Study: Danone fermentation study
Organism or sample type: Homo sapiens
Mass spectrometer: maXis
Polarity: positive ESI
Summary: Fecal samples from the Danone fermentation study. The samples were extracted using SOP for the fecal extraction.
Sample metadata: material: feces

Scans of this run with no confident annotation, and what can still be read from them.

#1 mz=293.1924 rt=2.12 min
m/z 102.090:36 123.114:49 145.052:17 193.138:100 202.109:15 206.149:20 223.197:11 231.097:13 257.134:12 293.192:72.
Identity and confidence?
Formula: undetermined. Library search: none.

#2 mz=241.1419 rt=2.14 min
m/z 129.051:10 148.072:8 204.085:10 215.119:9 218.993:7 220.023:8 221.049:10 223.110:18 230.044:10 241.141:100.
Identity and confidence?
Ion formula probably C11H22NaO4+. A better scan would help confirm this.

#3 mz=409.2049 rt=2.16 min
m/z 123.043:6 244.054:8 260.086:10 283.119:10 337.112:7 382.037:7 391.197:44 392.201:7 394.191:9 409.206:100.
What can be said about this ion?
Tentative formulas, best first: C17H30N4NaO6+ 0.17. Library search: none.

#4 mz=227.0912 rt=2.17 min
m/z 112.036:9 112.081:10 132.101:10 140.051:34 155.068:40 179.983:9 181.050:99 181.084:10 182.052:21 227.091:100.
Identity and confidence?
Ion formula probably C11H15O5+.

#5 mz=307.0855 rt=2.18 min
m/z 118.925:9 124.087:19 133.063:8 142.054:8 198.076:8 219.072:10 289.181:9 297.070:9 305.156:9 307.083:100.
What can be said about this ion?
Formula: undetermined. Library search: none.

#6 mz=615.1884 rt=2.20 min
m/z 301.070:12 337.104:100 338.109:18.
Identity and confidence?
Formula: undetermined. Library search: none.

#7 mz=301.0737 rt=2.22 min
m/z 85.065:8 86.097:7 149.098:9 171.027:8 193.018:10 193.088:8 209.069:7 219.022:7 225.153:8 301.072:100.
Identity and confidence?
Ion formula probably C16H14ClN2O2+. A better scan would help confirm this.

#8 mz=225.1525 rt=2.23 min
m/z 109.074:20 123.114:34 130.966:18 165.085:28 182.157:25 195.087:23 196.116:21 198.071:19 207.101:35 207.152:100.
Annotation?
Formula: undetermined. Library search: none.

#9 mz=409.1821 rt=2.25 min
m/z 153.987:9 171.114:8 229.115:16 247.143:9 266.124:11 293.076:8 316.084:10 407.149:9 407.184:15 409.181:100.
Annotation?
The ion is C19H30NaO8+. Another ion of the same compound would help confirm this.

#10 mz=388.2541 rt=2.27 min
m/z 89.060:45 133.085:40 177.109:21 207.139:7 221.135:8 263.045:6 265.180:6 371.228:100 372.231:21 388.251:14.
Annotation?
[M+NH4]+ of C16H34O9, probably Octaethylene glycol, OCCOCCOCCOCCOCCOCCOCCOCCO. A better scan would help confirm this.
Peak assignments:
m/z 388.251 C16H38NO9+ precursor
m/z 371.228 C16H35O9+ loss of NH3
m/z 207.139 C13H19O2+ loss of C3H19NO7
m/z 89.060 C4H9O2+ (piece *CCOCCO)
Ranked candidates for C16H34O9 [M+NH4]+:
Octaethylene glycol, OCCOCCOCCOCCOCCOCCOCCOCCO (78%)
not listed (22%)

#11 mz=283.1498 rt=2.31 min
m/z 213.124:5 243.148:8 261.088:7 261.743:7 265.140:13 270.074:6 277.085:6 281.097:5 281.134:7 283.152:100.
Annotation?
Neutral losses: H2O to 265.140. Formula: undetermined. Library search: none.

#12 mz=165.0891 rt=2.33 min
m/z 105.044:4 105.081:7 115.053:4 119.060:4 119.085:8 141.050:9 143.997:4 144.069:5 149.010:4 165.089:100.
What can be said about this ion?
Ion formula probably C8H14NaO2+. A better scan would help confirm this.

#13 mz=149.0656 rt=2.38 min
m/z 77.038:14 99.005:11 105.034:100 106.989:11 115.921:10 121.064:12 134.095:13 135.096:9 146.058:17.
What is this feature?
Formula: undetermined. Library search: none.

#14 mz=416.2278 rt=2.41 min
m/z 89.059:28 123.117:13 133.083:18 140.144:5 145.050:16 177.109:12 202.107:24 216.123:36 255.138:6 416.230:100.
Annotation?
Likely formula C20H33NO8 ([M+H]+, ion C20H34NO8+). A better scan would help confirm this.
Peak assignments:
m/z 416.230 C20H34NO8+ precursor
m/z 255.138 C17H19O2+ loss of C3H15NO6
m/z 216.123 C10H18NO4+
m/z 202.107 C9H16NO4+
m/z 145.050 C6H9O4+
m/z 123.117 C9H15+
m/z 89.059 C4H9O2+

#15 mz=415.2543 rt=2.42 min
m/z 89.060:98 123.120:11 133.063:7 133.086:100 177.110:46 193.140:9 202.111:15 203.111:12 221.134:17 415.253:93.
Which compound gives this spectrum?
[M+H]+ of C18H38O10, probably Nonaethylene glycol, OCCOCCOCCOCCOCCOCCOCCOCCOCCO. A better scan would help confirm this.
Peak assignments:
m/z 415.253 C18H39O10+ precursor
m/z 133.086 C6H13O3+ (piece *CCOCCOCCO)
m/z 89.060 C4H9O2+ (piece *CCOCCO)
Ranked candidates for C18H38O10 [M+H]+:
Nonaethylene glycol, OCCOCCOCCOCCOCCOCCOCCOCCOCCO (77%)
OCCOCCOCCOCC(COCCO)COCCOCCOCCO (5%)
COCOCOCCCOCOCCCOCOCCCOCCOCCO (3%)
not listed (15%)

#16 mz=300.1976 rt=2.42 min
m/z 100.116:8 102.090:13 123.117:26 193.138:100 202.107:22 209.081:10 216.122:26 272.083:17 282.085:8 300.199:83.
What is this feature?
Fragments with one fitting formula: 123.117 C9H15+. Formula: undetermined. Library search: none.

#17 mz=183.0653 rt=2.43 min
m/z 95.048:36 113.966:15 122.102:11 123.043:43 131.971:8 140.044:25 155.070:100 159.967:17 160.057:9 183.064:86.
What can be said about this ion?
[M+H]+ of C9H10O4; a weak lead is Syringaldehyde, COc1cc(C=O)cc(OC)c1O or something close to it. A better scan would help confirm this.
Peak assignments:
m/z 183.064 C9H11O4+ precursor
m/z 155.070 C8H11O3+ loss of CO
m/z 123.043 C7H7O2+ loss of C2H4O2
m/z 95.048 C6H7O+ loss of C3H4O3
Ranked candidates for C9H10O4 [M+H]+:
Syringaldehyde, COc1cc(C=O)cc(OC)c1O (32%)
2,2-dimethoxycyclohepta-4,6-diene-1,3-dione, COC1(OC)C(=O)C=CC=CC1=O (7%)
2-hydroxy-3,4-dimethoxybenzaldehyde, COc1ccc(C=O)c(O)c1OC (6%)
not listed (55%)

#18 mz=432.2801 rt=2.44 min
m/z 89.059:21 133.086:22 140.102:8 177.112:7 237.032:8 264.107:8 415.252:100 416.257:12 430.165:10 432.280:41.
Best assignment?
Tentatively Nonaethylene glycol, OCCOCCOCCOCCOCCOCCOCCOCCOCCO (C18H38O10, [M+NH4]+). Another ion of the same compound would help confirm this.
Peak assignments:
m/z 432.280 C18H42NO10+ precursor
m/z 415.252 C18H39O10+ loss of NH3
m/z 177.112 C8H17O4+
m/z 133.086 C6H13O3+
m/z 89.059 C4H9O2+

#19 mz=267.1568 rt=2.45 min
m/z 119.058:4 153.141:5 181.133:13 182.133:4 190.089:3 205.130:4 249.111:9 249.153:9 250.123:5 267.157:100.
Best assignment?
Ion formula probably C13H24NaO4+. A better scan would help confirm this.

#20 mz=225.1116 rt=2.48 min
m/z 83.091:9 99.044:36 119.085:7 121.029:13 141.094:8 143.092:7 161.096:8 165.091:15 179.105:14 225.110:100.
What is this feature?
Neutral losses: CH2O2 to 179.105, C2H4O2 to 165.091, CH2O2 + H2O to 161.096. Fragments with one fitting formula: 119.085 C9H11+, 99.044 C5H7O2+. Formula: undetermined. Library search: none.

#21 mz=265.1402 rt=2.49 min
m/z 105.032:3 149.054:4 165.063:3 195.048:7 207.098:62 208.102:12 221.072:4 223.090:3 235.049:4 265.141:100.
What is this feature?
Ion formula probably C13H22NaO4+. A better scan would help confirm this.
Peak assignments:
m/z 265.141 C13H22NaO4+ precursor
m/z 207.098 C10H16NaO3+ loss of C3H6O

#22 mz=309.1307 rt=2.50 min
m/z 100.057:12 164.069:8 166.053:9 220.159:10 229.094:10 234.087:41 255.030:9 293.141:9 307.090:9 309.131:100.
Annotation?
Ion formula probably C14H22NaO6+. A better scan would help confirm this.

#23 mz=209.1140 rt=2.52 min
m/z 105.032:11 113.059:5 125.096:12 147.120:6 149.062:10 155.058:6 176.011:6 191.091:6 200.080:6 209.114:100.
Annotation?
Ion formula probably C10H18NaO3+. A better scan would help confirm this.

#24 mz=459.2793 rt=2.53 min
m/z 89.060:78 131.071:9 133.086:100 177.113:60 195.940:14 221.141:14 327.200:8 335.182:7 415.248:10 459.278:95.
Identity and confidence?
[M+H]+ of C20H42O11, probably decaethylene glycol, OCCOCCOCCOCCOCCOCCOCCOCCOCCOCCO. Likely class: Organooxygen compounds.
Peak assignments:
m/z 459.278 C20H43O11+ precursor
m/z 327.200 C14H31O8+ (piece *OCCOCCOCCOCCOCCOCCOCCO)
m/z 177.113 C8H17O4+ (piece *CCOCCOCCOCCO)
m/z 133.086 C6H13O3+ (piece *CCOCCOCCO)
m/z 89.060 C4H9O2+ (piece *CCOCCO)
Ranked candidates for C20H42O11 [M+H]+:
decaethylene glycol, OCCOCCOCCOCCOCCOCCOCCOCCOCCOCCO (79%)
not listed (21%)

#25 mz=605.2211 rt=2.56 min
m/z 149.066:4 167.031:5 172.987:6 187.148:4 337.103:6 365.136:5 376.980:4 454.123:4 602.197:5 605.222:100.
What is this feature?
Ion formula probably C28H38NaO13+. A better scan would help confirm this.

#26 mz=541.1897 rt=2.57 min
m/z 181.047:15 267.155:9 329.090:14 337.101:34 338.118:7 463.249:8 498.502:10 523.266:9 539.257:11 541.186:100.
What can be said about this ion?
Ion formula probably C23H34NaO13+. The call may need more than this one scan.

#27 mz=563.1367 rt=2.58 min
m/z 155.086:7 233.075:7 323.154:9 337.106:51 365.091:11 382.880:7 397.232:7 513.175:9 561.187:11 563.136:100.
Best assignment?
Ion formula probably C24H28NaO14+. A better scan would help confirm this.

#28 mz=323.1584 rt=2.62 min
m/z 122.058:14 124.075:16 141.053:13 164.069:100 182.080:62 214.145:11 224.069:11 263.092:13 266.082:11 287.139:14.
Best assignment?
Ion formula probably C16H23N2O5+. A better scan would help confirm this.

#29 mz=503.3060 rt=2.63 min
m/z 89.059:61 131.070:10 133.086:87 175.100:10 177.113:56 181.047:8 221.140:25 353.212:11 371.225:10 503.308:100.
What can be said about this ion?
[M+H]+ of C22H46O12, probably undecaethylene glycol, OCCOCCOCCOCCOCCOCCOCCOCCOCCOCCOCCO. Likely class: Organooxygen compounds. A better scan would help confirm this.
Peak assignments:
m/z 503.308 C22H47O12+ precursor
m/z 177.113 C8H17O4+ (piece *CCOCCOCCOCCO)
m/z 133.086 C6H13O3+ (piece *CCOCCOCCO)
m/z 131.070 C6H11O3+
m/z 89.059 C4H9O2+ (piece *CCOCCO)
Ranked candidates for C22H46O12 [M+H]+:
undecaethylene glycol, OCCOCCOCCOCCOCCOCCOCCOCCOCCOCCOCCO (78%)
not listed (22%)

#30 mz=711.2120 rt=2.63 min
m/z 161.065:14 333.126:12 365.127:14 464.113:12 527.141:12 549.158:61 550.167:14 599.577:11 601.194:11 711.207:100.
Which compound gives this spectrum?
Ion formula probably C30H40NaO18+.
Peak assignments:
m/z 711.207 C30H40NaO18+ precursor
m/z 549.158 C24H30NaO13+ loss of C6H10O5
m/z 527.141 C23H27O14+ loss of C7H13NaO4
m/z 365.127 C11H25O13+
